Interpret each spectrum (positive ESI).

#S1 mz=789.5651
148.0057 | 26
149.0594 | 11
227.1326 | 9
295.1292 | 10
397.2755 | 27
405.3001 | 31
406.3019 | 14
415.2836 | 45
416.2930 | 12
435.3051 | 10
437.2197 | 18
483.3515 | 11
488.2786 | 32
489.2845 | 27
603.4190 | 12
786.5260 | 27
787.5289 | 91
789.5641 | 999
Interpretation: Ion formula probably C48H78NaO7+. A better scan would help confirm this. (p = 0.70). It comes off at 9.6 min.
Assigned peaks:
- 789.5641: C48H78NaO7+ precursor
- 603.4190: C34H60NaO7+ loss of C14H18
- 435.3051: C24H44NaO5+
- 295.1292: C17H20NaO3+

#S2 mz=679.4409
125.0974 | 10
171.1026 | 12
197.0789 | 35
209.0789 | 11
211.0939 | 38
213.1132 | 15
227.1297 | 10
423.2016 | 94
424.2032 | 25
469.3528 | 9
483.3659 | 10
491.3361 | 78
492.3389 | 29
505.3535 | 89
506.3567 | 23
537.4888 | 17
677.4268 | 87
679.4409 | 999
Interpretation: Ion formula probably C36H64NaO10+. It comes off at 9.4 min.
Assigned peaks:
- 679.4409: C36H64NaO10+ precursor
- 423.2016: C20H32NaO8+
- 227.1297: C12H19O4+
- 213.1132: C11H17O4+
- 211.0939: C9H16NaO4+
- 209.0789: C9H14NaO4+
- 197.0789: C8H14NaO4+
- 171.1026: C9H15O3+
- 125.0974: C8H13O+

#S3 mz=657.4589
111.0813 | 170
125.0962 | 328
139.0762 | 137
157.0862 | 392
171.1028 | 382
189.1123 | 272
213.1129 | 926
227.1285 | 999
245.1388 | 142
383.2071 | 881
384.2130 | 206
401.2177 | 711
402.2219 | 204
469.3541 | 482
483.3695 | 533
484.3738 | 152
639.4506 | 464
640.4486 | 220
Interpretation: Ion formula probably C36H65O10+. It comes off at 9.4 min.
Assigned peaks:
- 639.4506: C36H63O9+ loss of H2O
- 483.3695: C28H51O6+ loss of C8H14O4
- 469.3541: C27H49O6+ loss of C9H16O4
- 401.2177: C20H33O8+
- 383.2071: C20H31O7+
- 245.1388: C12H21O5+
- 227.1285: C12H19O4+
- 213.1129: C11H17O4+
- 189.1123: C9H17O4+
- 171.1028: C9H15O3+
- 157.0862: C8H13O3+
- 139.0762: C8H11O2+
- 125.0962: C8H13O+
- 111.0813: C7H11O+

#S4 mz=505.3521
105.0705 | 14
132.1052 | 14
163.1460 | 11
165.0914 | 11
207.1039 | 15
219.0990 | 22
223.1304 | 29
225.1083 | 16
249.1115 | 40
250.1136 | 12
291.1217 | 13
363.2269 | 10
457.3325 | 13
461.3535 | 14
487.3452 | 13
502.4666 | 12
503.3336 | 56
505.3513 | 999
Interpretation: Ion formula probably C30H49O6+. A better scan would help confirm this. It comes off at 9.4 min.

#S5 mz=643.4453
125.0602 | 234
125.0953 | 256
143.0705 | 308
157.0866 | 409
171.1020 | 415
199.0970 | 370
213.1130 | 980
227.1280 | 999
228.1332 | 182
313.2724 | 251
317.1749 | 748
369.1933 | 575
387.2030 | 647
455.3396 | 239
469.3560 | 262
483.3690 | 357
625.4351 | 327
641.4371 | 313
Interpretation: Ion formula probably C35H63O10+. It comes off at 9.3 min.
Assigned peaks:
- 625.4351: C35H61O9+ loss of H2O
- 483.3690: C28H51O6+ loss of C7H12O4
- 469.3560: C27H49O6+ loss of C8H14O4
- 455.3396: C26H47O6+ loss of C9H16O4
- 387.2030: C19H31O8+
- 369.1933: C19H29O7+
- 317.1749: C19H25O4+
- 313.2724: C19H37O3+
- 227.1280: C12H19O4+
- 213.1130: C11H17O4+
- 199.0970: C10H15O4+
- 171.1020: C9H15O3+
- 157.0866: C8H13O3+
- 143.0705: C7H11O3+
- 125.0953: C8H13O+
- 125.0602: C7H9O2+

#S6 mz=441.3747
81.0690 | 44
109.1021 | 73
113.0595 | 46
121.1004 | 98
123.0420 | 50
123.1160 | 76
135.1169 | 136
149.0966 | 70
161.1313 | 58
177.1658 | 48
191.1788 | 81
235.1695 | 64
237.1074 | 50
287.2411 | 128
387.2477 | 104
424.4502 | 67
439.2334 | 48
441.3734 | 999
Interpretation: Likely formula C30H48O2 ([M+H]+, ion C30H49O2+). (p = 0.73). It comes off at 9.5 min.
Possible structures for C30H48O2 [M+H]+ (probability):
- 11-oxo-alpha-amyrin, CC1CCC2(C)CCC3(C)C(=CC(=O)C4C5(C)CCC(O)C(C)(C)C5CCC43C)C2C1C: 0.34
- other: 0.66
Assigned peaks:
- 441.3734: C30H49O2+ precursor
- 287.2411: C20H31O+ loss of C10H18O
- 235.1695: C15H23O2+
- 191.1788: C14H23+
- 177.1658: C13H21+
- 161.1313: C12H17+
- 149.0966: C10H13O+
- 135.1169: C10H15+
- 123.1160: C9H15+
- 121.1004: C9H13+
- 113.0595: C6H9O2+
- 109.1021: C8H13+
- 81.0690: C6H9+

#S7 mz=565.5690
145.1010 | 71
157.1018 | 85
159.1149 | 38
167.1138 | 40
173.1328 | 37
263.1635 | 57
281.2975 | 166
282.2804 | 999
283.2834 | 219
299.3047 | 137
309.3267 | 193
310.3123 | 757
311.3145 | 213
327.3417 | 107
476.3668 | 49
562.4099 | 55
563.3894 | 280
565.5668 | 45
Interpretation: [M+H]+ of C36H72N2O2; a weak lead is N-[2-(hexadecanoylamino)ethyl]octadecanamide, CCCCCCCCCCCCCCCCCC(=O)NCCNC(=O)CCCCCCCCCCCCCCC or something close to it. A better scan would help confirm this. (p = 0.69). It comes off at 9.7 min.
Possible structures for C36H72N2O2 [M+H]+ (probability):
- N-[2-(hexadecanoylamino)ethyl]octadecanamide, CCCCCCCCCCCCCCCCCC(=O)NCCNC(=O)CCCCCCCCCCCCCCC: 0.69
- other: 0.31
Assigned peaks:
- 565.5668: C36H73N2O2+ precursor
- 327.3417: C20H43N2O+
- 310.3123: C20H40NO+
- 309.3267: C20H41N2+
- 299.3047: C18H39N2O+
- 282.2804: C18H36NO+
- 281.2975: C18H37N2+
- 157.1018: C12H13+
- 145.1010: C11H13+

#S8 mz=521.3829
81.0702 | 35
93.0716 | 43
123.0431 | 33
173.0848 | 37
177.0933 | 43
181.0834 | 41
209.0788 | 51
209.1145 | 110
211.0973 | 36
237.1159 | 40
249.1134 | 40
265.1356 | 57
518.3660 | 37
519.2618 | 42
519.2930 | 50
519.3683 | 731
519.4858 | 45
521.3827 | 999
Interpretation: Ion formula probably C29H54NaO6+. A better scan would help confirm this. It comes off at 9.7 min.

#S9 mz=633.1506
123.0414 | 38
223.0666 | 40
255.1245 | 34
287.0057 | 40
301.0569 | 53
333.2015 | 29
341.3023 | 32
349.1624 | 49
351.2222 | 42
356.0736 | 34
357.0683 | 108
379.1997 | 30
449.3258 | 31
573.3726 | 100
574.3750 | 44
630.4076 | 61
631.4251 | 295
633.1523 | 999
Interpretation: Likely siloxane background ion. A better scan would help confirm this. (p = 0.92). It comes off at 9.6 min.

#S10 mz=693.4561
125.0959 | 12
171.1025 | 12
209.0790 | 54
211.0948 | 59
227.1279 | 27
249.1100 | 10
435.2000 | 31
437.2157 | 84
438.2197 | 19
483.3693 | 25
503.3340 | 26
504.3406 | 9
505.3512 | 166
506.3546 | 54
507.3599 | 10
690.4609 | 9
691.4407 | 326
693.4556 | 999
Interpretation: The ion is C37H66NaO10+. It comes off at 9.5 min.

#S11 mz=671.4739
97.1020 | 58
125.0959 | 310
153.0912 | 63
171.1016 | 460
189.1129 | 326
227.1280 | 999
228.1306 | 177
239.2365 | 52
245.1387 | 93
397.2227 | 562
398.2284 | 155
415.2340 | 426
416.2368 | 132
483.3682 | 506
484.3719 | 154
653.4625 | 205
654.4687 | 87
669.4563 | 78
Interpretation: Ion formula probably C37H67O10+. It comes off at 9.6 min.
Assigned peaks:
- 653.4625: C37H65O9+ loss of H2O
- 483.3682: C28H51O6+ loss of C9H16O4
- 415.2340: C21H35O8+
- 397.2227: C21H33O7+
- 245.1387: C12H21O5+
- 239.2365: C16H31O+
- 227.1280: C12H19O4+
- 189.1129: C9H17O4+
- 171.1016: C9H15O3+
- 153.0912: C9H13O2+
- 125.0959: C8H13O+
- 97.1020: C7H13+

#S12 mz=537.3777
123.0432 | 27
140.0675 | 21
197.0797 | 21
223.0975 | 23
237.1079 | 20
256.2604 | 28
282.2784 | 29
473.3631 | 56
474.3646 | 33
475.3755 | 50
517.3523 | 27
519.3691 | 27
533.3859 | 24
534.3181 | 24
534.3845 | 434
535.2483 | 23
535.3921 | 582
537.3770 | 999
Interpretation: Ion formula probably C29H54NaO7+. A better scan would help confirm this. It comes off at 9.6 min.

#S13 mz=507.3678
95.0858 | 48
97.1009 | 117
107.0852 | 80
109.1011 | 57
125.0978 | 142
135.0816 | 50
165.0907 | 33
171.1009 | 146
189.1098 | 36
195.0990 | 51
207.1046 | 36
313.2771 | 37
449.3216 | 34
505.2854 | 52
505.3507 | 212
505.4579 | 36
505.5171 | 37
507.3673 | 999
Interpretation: Ion formula probably C28H52NaO6+. This ion alone may not settle the call. (p = 0.62). It comes off at 9.6 min.
Assigned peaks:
- 507.3673: C28H52NaO6+ precursor
- 449.3216: C25H46NaO5+ loss of C3H6O
- 313.2771: C19H37O3+ loss of C9H15NaO3
- 207.1046: C12H15O3+
- 195.0990: C9H16NaO3+
- 135.0816: C9H11O+
- 125.0978: C8H13O+
- 109.1011: C8H13+
- 97.1009: C7H13+
- 95.0858: C7H11+

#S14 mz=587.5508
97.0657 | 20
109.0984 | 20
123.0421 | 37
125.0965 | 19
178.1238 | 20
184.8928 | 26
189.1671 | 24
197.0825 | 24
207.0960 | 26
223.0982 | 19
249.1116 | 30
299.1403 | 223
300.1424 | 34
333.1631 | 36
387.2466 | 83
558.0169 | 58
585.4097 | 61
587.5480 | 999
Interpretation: The ion is C36H72N2NaO2+. This ion alone may not settle the call. It comes off at 9.5 min.

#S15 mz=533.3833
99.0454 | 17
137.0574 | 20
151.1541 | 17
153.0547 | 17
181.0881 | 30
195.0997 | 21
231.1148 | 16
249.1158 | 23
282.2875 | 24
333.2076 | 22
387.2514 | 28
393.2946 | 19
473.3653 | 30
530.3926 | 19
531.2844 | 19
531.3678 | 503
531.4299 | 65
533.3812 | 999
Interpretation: Ion formula probably C30H54NaO6+. A better scan would help confirm this. It comes off at 9.5 min.

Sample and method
Organism: Homo sapiens
Mass spectrometer: maXis
Preparation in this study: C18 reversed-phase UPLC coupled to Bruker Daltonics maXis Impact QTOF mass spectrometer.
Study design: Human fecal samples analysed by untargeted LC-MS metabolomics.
Material: feces
Method: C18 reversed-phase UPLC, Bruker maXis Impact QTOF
Project: ONR - Human- QTOF
